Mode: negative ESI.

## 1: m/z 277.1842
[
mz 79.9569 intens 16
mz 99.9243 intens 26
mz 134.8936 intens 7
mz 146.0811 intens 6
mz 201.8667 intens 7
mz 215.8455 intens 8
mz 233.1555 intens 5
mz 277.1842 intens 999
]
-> Tentative composition C14H29O3S-. A better scan would help confirm this. Elutes at 75 s. CE 21.5.

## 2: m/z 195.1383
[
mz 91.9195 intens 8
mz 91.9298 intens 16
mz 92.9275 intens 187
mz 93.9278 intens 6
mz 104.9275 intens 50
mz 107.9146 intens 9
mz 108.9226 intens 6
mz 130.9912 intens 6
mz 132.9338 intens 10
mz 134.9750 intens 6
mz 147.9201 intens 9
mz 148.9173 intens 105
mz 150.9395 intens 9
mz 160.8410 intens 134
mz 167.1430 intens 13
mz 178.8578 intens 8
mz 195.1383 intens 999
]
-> Likely inorganic or metal-containing ion. The spectrum may be mixed. Elutes at 75 s. CE 21.5.

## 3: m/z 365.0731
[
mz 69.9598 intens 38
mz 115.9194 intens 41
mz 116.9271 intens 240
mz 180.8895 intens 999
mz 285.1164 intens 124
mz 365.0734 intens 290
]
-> Likely inorganic or metal-containing ion. Elutes at 73 s. CE 21.5.

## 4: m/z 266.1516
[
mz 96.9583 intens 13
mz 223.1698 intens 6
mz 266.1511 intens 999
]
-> Ion formula C12H25O4S-; adduct and structure open. What was isolated is the M+1 isotope of that ion. Elutes at 71 s. CE 21.5.

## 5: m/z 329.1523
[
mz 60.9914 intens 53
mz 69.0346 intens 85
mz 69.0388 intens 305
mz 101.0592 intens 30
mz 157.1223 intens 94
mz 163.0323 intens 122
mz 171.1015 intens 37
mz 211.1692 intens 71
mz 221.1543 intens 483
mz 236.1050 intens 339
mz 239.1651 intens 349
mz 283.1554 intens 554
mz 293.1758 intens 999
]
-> Likely formula C17H26O4 ([M+Cl]-, ion C17H26ClO4-). The spectrum may be mixed. Elutes at 72 s. CE 21.5.
Annotated peaks: 293.1758 C17H25O4- loss of HCl; 239.1651 C14H23O3- loss of C3H3ClO; 221.1543 C14H21O2-; 163.0323 C10H8Cl-; 69.0346 C4H5O-

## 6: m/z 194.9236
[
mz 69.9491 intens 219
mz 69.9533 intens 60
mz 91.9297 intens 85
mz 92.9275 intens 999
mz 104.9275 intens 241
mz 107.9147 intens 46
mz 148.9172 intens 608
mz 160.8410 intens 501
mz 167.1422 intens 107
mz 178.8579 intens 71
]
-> Likely inorganic or metal-containing ion. The spectrum may be mixed. Elutes at 72 s. CE 21.5.

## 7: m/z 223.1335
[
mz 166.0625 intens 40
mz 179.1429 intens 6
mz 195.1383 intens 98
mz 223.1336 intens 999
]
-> Likely formula C13H20O3 ([M-H]-, ion C13H19O3-). A better scan would help confirm this. Elutes at 74 s. CE 21.5.
Annotated peaks: 223.1336 C13H19O3- precursor; 195.1383 C12H19O2- loss of CO

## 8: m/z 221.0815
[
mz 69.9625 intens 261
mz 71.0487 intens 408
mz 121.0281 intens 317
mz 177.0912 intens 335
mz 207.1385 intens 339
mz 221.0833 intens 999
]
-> Ion formula C12H13O4-; adduct and structure open. A better scan would help confirm this. The spectrum may be mixed. Elutes at 71 s. CE 21.5.

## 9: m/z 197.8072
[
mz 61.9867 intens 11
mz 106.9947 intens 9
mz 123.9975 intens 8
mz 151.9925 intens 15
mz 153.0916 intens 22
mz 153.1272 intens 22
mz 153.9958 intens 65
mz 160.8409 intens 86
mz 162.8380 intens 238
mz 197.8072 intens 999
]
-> Likely inorganic or metal-containing ion. A better scan would help confirm this. Elutes at 73 s. CE 21.5.

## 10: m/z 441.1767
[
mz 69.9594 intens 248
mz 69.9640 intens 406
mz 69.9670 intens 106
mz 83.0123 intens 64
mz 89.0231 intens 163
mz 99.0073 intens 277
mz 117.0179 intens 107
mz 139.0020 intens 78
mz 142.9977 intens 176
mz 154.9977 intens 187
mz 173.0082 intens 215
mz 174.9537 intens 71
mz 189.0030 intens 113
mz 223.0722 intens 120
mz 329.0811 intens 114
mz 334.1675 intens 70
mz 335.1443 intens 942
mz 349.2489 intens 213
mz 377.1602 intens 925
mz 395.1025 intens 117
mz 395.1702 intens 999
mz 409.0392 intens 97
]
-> Tentative composition C21H29O10-. Elutes at 75 s. CE 21.5.

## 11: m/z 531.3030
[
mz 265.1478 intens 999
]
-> Tentative composition C24H51O8S2-. This ion alone may not settle the call. Elutes at 73 s. CE 21.5.
Annotated peaks: 265.1478 C12H25O4S-

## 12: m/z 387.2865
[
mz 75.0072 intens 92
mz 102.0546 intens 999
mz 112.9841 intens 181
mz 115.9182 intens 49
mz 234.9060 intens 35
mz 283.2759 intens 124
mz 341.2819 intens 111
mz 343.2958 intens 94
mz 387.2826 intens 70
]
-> Tentative composition C20H39N2O5-. Elutes at 71 s. CE 21.5.

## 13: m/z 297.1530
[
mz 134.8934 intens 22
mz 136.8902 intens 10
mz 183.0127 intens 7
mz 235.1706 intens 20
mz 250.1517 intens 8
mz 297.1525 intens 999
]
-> Tentative composition C16H25O3S-. Elutes at 74 s. CE 21.5.

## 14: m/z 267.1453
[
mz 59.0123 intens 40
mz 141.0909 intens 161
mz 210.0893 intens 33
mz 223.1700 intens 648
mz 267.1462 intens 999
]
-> Tentative composition C12H25O4S-. What was isolated is the M+2 isotope of that ion. The spectrum may be mixed. Elutes at 72 s. CE 21.5.

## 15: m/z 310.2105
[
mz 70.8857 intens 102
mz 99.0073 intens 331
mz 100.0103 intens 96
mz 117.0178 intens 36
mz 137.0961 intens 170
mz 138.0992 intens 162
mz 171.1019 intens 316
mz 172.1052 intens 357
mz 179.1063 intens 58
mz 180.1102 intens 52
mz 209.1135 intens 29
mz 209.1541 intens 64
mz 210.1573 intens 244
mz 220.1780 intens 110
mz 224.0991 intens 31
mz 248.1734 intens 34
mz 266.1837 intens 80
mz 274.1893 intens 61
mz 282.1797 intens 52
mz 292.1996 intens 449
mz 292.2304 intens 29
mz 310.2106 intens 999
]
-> Ion formula C18H29O4-; adduct and structure open. What was isolated is the M+1 isotope of that ion. Elutes at 72 s. CE 21.5.

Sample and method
Species: Solanum lycopersicum
Instrument: Thermo Q Exactive Plus Orbitrap
Material: roots
Method: C30 reversed phase, negative mode
Strain: Moneymaker
Extract: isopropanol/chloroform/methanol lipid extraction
Treatment: hypoxia (48 h waterlogging)
Dataset: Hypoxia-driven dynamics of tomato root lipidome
